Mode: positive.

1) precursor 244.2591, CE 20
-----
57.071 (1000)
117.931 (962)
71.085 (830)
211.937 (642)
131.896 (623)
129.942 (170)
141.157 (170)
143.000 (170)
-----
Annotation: Best ion formula, uncertain: C15H34NO+. A better scan would help confirm this. Much of the strong signal is not assigned to this ion. Retention 1420 s.

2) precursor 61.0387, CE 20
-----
44.013 (1000) (CH2NO+)
49.456 (173)
52.144 (173)
52.278 (173)
56.383 (173)
-----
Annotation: The ion is CH5N2O+. A better scan would help confirm this. Retention 1420 s.
Candidates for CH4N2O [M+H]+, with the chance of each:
Urea, NC(N)=O: 0.19
Formylhydrazine, NNC=O: 0.05
something else: 0.76

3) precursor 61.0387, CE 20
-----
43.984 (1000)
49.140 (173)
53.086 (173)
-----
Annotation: Best ion formula, uncertain: CH5N2O+. A better scan would help confirm this. Much of the strong signal is not assigned to this ion. Retention 1421 s.

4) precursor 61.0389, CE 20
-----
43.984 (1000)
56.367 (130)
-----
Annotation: Best ion formula, uncertain: CH5N2O+. A better scan would help confirm this. Much of the strong signal is not assigned to this ion. Retention 1422 s.

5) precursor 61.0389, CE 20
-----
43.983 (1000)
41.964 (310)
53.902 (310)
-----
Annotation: Best ion formula, uncertain: CH5N2O+. Much of the strong signal is not assigned to this ion. Retention 1423 s.

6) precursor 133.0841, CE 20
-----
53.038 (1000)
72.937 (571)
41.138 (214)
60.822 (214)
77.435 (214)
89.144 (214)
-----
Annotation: Best ion formula, uncertain: C6H13O3+. Much of the strong signal is not assigned to this ion. Retention 1424 s.

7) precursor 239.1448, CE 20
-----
45.033 (1000) (C2H5O+)
130.998 (86)
115.953 (81)
150.934 (79)
61.039 (76)
145.963 (73)
53.038 (71) (C4H5+)
57.032 (71) (C3H5O+)
42.960 (68)
143.040 (52)
-----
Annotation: Likely formula C10H22O6 ([M+H]+, ion C10H23O6+). A better scan would help confirm this. Retention 1424 s.
Candidates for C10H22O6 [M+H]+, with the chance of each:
pentaethylene glycol, OCCOCCOCCOCCOCCO: 0.27
something else: 0.73

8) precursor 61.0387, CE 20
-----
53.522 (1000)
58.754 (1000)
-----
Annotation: The ion is CH5N2O+. A better scan would help confirm this. Retention 1424 s.

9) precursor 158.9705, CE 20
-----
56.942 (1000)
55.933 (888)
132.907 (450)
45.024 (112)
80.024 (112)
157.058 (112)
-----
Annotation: Reads as inorganic or metal-containing ion. Retention 1425 s.

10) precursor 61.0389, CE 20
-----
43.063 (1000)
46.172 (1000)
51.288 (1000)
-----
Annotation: The ion is CH5N2O+. A better scan would help confirm this. Much of the strong signal is not assigned to this ion. Retention 1426 s.

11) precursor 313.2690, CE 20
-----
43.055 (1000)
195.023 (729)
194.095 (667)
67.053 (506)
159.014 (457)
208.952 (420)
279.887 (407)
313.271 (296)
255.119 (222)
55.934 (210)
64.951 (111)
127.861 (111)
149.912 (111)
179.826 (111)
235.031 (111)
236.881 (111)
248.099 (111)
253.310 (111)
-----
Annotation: Best ion formula, uncertain: C19H37O3+. A better scan would help confirm this. Much of the strong signal is not assigned to this ion. Retention 1426 s.

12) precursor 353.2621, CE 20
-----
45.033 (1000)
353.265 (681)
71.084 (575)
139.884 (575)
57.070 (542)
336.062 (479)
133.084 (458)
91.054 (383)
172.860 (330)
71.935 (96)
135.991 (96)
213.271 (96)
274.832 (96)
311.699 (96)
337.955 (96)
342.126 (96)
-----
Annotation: By mass alone: 71.084 C5H11+, 57.070 C4H9+, 45.033 C2H5O+. Formula: undetermined. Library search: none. Retention 1427 s.

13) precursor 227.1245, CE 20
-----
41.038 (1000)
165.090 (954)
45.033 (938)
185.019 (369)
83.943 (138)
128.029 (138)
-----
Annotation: By mass alone: 45.033 C2H5O+, 41.038 C3H5+. Formula candidates: C12H19O4+ (score 0.21, explains 69%). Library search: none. Retention 1427 s.

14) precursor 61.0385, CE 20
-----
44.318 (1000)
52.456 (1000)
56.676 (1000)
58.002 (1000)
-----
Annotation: The ion is CH5N2O+. A better scan would help confirm this. Much of the strong signal is not assigned to this ion. Retention 1428 s.

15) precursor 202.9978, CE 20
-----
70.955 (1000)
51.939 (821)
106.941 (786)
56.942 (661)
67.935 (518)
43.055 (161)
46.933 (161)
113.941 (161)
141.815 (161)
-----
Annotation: Reads as inorganic or metal-containing ion. Retention 1429 s.

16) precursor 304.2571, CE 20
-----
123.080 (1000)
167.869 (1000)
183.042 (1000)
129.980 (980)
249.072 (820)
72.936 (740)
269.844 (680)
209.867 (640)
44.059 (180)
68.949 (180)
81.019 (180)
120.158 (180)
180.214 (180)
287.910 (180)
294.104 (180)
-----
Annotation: Best ion formula, uncertain: C18H35NNaO+. Another ion of the same compound would help confirm this. Much of the strong signal is not assigned to this ion. Retention 1429 s.

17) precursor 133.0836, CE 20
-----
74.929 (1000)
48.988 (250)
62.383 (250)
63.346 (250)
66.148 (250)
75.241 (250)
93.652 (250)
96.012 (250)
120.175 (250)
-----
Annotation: Best ion formula, uncertain: C6H13O3+. A better scan would help confirm this. Much of the strong signal is not assigned to this ion. Retention 1432 s.

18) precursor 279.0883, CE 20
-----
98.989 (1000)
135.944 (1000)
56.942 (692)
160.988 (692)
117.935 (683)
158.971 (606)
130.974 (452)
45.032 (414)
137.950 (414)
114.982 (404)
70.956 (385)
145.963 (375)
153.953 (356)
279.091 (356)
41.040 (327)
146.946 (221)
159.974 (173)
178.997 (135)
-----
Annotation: By mass alone: 45.032 C2H5O+, 41.040 C3H5+. Formula: undetermined. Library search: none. Retention 1433 s.

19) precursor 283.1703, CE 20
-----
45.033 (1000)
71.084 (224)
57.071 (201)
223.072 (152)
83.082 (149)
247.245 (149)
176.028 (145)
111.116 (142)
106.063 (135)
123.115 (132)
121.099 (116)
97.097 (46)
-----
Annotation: By mass alone: 111.116 C8H15+, 71.084 C5H11+, 57.071 C4H9+, 45.033 C2H5O+. Formula candidates: C16H27O2S+ (score 0.26, explains 52%); C12H27O7+ (score 0.20, explains 58%); C19H23O2+ (score 0.18, explains 52%). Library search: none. Retention 1433 s.

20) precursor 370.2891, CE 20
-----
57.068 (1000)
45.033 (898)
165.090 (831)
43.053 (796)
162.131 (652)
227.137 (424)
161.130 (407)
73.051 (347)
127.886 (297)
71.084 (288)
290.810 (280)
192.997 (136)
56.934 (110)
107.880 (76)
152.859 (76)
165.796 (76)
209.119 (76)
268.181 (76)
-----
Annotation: By mass alone: 71.084 C5H11+, 45.033 C2H5O+, 43.053 C3H7+. Formula: undetermined. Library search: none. Retention 1433 s.

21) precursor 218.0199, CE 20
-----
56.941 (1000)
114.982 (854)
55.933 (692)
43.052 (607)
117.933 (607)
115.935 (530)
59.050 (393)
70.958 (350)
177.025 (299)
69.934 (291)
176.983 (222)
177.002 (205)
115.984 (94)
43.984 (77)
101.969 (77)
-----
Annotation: Reads as inorganic or metal-containing ion. Retention 1434 s.

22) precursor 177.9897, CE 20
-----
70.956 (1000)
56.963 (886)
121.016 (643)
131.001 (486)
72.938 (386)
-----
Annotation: Reads as inorganic or metal-containing ion. Retention 1434 s.

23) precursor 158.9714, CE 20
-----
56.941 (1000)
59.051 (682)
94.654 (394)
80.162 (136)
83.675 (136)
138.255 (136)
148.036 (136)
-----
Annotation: Reads as inorganic or metal-containing ion. A better scan would help confirm this. Retention 1434 s.

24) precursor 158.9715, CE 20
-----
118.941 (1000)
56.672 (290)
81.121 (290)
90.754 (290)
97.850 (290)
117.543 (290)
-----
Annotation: Reads as inorganic or metal-containing ion. A better scan would help confirm this. Retention 1436 s.

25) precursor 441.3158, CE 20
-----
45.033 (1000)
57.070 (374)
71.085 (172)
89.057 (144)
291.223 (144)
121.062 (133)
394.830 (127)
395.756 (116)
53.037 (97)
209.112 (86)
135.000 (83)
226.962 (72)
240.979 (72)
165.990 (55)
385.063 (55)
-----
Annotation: By mass alone: 71.085 C5H11+, 57.070 C4H9+, 45.033 C2H5O+. Formula: undetermined. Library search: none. Retention 1439 s.

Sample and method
Sample origin: Homo sapiens
MS platform: Bruker TIMS tof MS
Study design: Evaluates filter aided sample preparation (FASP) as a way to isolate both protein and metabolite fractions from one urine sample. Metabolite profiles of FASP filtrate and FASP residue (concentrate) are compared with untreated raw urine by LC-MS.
Material: urine
Extract: FASP filtrate
Sample metadata: factor: Metabolite peak Area; sample source: Urine; chromatography: Reversed phase; Bruker Intensity Solo 1.8 C18-2 (2.1 × 100 mm 1.8 μm 90 Å)
Study: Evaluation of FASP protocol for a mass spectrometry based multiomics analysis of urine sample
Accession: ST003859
